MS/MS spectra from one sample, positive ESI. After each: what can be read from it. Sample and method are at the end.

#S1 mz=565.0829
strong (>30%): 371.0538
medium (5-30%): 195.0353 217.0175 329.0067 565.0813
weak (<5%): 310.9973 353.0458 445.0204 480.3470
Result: Tentative formulas, best first: C16H27N2O16P2+ (77% of fragment height). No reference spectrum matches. RT = 3.2 min

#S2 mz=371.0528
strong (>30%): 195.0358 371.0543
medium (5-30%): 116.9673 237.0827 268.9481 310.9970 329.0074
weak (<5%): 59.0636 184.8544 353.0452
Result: Ion formula probably C22H11O6+. May be an in-source fragment. Much of the strong signal is not assigned to this ion. RT = 2.8 min

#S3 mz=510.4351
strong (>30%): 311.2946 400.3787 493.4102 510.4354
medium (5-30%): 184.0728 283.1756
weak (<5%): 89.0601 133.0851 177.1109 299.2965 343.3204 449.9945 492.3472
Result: Composition C27H60NO7+; not identified further. Class: Organooxygen compounds. A better scan would help confirm this. Confidence 0.94. RT = 3.1 min.
Peak formulas, by exact mass: 283.1756 = C12H27O7+; 400.3787 = C24H50NO3+; 493.4102 = C27H57O7+ loss of NH3; 510.4354 = C27H60NO7+ (precursor)

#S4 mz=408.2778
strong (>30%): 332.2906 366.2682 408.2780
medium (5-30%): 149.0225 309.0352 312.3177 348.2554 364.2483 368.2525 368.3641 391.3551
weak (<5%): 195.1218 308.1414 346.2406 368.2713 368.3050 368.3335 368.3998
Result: Neutral losses: C2H2O to 366.2682, C2H4O2 to 348.2554. Formula: undetermined. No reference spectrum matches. RT = 3.6 min

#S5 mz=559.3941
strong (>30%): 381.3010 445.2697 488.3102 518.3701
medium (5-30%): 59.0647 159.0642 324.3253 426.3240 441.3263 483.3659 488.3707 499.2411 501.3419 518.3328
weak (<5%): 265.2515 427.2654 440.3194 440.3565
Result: Ion formula probably C29H55N2O8+. This ion alone may not settle the call. Confidence 0.71. RT = 2.9 min.
Peak formulas, by exact mass: 324.3253 = C21H42NO+; 381.3010 = C23H41O4+; 441.3263 = C28H43NO3+•; 445.2697 = C22H39NO8+•; 488.3102 = C24H44N2O8+•; 501.3419 = C27H49O8+ loss of C2H6N2; 518.3701 = C27H52NO8+ loss of C2H3N

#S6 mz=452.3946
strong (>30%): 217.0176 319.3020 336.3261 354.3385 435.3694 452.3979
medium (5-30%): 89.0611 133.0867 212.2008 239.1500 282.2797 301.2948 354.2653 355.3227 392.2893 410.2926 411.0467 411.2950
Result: Ion formula probably C24H54NO6+. A better scan would help confirm this. Confidence 0.90. RT = 2.7 min.
Peak formulas, by exact mass: 212.2008 = C13H26NO+; 239.1500 = C10H23O6+; 336.3261 = C22H42NO+; 354.3385 = C22H44NO2+ loss of C2H10O4; 355.3227 = C22H43O3+ loss of C2H11NO3; 435.3694 = C24H51O6+ loss of NH3; 452.3979 = C24H54NO6+ (precursor)

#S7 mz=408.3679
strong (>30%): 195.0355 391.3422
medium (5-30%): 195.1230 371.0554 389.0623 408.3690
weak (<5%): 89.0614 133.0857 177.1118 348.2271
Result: Likely formula C22H46O5 ([M+NH4]+, ion C22H50NO5+). Much of the strong signal is not assigned to this ion. RT = 2.8 min

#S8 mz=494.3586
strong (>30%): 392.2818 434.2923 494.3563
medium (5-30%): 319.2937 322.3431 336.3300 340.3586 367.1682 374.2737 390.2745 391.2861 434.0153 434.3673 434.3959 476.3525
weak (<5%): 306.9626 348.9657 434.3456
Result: Tentative formulas, best first: C27H48N3O5+ (52% of fragment height). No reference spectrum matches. RT = 3.9 min

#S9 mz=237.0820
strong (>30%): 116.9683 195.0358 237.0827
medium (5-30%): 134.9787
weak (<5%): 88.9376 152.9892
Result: Likely calcium adduct ion: CaC8H21O3S+. Confidence 0.93. RT = 2.8 min

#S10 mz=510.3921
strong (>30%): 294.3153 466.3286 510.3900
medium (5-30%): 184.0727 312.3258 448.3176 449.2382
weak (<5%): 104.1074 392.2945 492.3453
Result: Likely formula C26H56NO6P ([M+H]+, ion C26H57NO6P+). Class: Glycerophospholipids. Confidence 0.77. RT = 2.9 min.
Peak formulas, by exact mass: 184.0727 = C5H15NO4P+; 294.3153 = C20H40N+; 312.3258 = C20H42NO+; 392.2945 = C20H43NO4P+; 448.3176 = C23H47NO5P+ loss of C3H10O; 466.3286 = C23H49NO6P+ loss of C3H8; 510.3900 = C26H57NO6P+ (precursor)

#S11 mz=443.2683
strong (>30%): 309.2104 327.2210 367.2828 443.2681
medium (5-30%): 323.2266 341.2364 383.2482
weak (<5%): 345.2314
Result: Neutral losses: C2H4O2 to 383.2482. Tentative formulas, best first: C21H39N4O4S+ (95% of fragment height). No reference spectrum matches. RT = 3.2 min

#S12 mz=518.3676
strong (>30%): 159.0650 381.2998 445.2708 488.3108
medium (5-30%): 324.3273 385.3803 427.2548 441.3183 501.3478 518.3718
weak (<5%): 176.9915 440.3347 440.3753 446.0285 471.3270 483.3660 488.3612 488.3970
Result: Composition C27H52NO8+; not identified further. A better scan would help confirm this. RT = 2.9 min

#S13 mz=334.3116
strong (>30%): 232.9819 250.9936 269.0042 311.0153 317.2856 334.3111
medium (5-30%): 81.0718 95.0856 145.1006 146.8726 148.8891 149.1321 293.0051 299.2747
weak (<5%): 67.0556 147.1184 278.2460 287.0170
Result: Ion formula probably C22H40NO+. Much of the strong signal is not assigned to this ion. RT = 3.3 min

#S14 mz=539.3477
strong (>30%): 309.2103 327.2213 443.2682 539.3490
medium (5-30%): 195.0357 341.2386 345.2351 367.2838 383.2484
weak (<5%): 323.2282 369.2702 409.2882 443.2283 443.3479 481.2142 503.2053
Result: Likely formula C27H52N2O5S ([M+Na]+, ion C27H52N2NaO5S+). Class: Fatty Acyls. This ion alone may not settle the call. Confidence 0.85. RT = 3.2 min.
Peak formulas, by exact mass: 195.0357 = C9H9NO2S+•; 309.2103 = C15H33O4S+; 539.3490 = C27H52N2NaO5S+ (precursor)

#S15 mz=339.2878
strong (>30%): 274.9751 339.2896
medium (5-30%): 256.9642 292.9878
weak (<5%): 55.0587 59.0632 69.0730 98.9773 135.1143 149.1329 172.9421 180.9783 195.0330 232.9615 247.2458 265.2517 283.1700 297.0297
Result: Ion formula probably C21H39O3+. This ion alone may not settle the call. RT = 2.8 min

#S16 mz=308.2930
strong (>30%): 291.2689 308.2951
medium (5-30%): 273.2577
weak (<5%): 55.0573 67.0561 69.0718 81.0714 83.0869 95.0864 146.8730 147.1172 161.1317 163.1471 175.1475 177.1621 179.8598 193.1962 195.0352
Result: Tentative formulas, best first: C20H38NO+ (45% of fragment height). The first would be C20H37NO as [M+H]+. Assuming C20H38NO+: fragment formulas: 291.2689 C20H35O+, 273.2577 C20H33+, 193.1962 C14H25+, 161.1317 C12H17+, 147.1172 C11H15+, 95.0864 C7H11+. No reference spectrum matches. RT = 3.0 min

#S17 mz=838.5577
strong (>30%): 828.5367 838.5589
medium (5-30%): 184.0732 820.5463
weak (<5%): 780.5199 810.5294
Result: Ion formula probably C46H81NO10P+. RT = 3.8 min

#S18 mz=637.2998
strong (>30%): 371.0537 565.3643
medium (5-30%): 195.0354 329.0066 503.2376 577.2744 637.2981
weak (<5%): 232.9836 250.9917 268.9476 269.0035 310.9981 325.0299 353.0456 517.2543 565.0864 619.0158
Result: Composition C34H46NaO10+; not identified further. A better scan would help confirm this. Much of the strong signal is not assigned to this ion. RT = 3.2 min

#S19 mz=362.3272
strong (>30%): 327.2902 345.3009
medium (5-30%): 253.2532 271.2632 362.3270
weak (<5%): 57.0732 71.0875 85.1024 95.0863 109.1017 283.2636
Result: Likely the lipid MG 17:0 (C20H40O4, [M+NH4]+). Confidence 0.83. RT = 3.2 min.
Peak formulas, by exact mass: 253.2532 = C17H33O+; 271.2632 = C17H35O2+ loss of C3H9NO2; 327.2902 = C20H39O3+ loss of H2O + NH3; 345.3009 = C20H41O4+ loss of NH3; 362.3270 = C20H44NO4+ (precursor)

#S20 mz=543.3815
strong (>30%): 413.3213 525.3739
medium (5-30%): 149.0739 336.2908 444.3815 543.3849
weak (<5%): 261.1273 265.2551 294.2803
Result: Ion formula probably C29H55N2O5S+. Confidence 0.61. RT = 3.3 min.
Ranked candidates for C29H54N2O5S [M+H]+: CCCCCCCCC=CCCCCCCCC(=O)SCCNC(=O)CCNC(=O)C(O)C(C)(C)CO (in silico) (0.15); other (0.85)
Peak formulas, by exact mass: 149.0739 = C5H13N2OS+; 294.2803 = C19H36NO+; 336.2908 = C21H38NO2+; 525.3739 = C29H53N2O4S+ loss of H2O; 543.3849 = C29H55N2O5S+ (precursor)

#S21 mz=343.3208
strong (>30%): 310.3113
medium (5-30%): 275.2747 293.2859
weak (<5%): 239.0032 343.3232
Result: Ion formula probably C21H43O3+. Much of the strong signal is not assigned to this ion. RT = 3.6 min

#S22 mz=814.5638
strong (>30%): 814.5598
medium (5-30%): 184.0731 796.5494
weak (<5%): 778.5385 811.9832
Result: Ion formula probably C44H81NO10P+. Class: Glycerophospholipids. Confidence 0.83. RT = 3.8 min.
Peak formulas, by exact mass: 184.0731 = C5H15NO4P+; 796.5494 = C44H79NO9P+ loss of H2O; 814.5598 = C44H81NO10P+ (precursor)

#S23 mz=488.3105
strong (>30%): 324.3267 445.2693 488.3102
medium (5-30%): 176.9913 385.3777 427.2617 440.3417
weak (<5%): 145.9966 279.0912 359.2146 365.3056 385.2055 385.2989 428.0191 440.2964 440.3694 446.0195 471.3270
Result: Likely the lipid LPE O-18:1 (C23H48NO6P, [M+Na]+). Confidence 0.76. RT = 2.9 min.
Peak formulas, by exact mass: 176.9913 = C3H7NaO5P+; 324.3267 = C21H42NO+; 445.2693 = C21H43NaO6P+ loss of C2H5N; 488.3102 = C23H48NNaO6P+ (precursor)

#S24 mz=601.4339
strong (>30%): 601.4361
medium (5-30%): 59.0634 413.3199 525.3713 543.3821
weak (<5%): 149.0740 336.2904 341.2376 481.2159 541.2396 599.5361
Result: Tentative formulas, best first: C32H62N2O6P+ (71% of fragment height). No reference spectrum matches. RT = 3.3 min

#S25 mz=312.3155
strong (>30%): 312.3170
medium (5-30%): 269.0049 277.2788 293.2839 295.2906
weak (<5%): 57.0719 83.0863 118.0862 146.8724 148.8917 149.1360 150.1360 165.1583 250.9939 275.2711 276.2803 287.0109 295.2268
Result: Neutral losses: H2O + NH3 to 277.2788. Small ions: 83.0863 C6H11+. Formula: undetermined. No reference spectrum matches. RT = 3.6 min

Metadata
Organism or sample type: Rattus norvegicus
Preparation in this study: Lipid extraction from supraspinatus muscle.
Time: 10 days after surgery
Health: rotator cuff tear
Setting: right shoulder
Material: supraspinatus muscle
Dataset: Metabolomics Workbench ST000666 - GNPS - Rat Rotator Cuff Lipidomics
